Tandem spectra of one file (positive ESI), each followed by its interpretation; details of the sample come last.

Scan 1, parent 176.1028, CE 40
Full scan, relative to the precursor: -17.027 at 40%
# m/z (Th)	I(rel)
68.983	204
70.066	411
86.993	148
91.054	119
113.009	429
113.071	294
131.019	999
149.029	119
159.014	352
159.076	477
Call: Citrulline, NC(=O)NCCCC(N)C(=O)O; C6H13N3O3, [M+H]+. No standard was run. Much of the strong signal is not assigned to this ion. Elutes at 2.0 min.

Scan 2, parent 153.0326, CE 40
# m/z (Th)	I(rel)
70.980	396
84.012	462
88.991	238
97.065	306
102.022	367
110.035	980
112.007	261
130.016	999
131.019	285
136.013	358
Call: No formula scored well. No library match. The spectrum may be mixed. Elutes at 2.0 min.

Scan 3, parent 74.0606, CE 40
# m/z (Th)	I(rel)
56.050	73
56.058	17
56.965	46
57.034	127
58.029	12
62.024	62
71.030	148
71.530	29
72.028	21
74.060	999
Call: Likely formula C3H7NO ([M+H]+, ion C3H8NO+). The spectrum may be mixed. Elutes at 2.0 min.

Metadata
Species: Homo sapiens
Instrument: Thermo Orbitrap Exploris 120
Preparation in this study: 10 uL whole blood extracted with 90 uL cold 5:3:2 methanol:acetonitrile:water, vortexed, centrifuged; positive mode dried and resuspended in 0.1% formic acid. C18 reversed phase LC, Orbitrap full MS 65-975 m/z, 120,000 resolution.
Method: positive ion mode, C18
Material: whole blood
Sample: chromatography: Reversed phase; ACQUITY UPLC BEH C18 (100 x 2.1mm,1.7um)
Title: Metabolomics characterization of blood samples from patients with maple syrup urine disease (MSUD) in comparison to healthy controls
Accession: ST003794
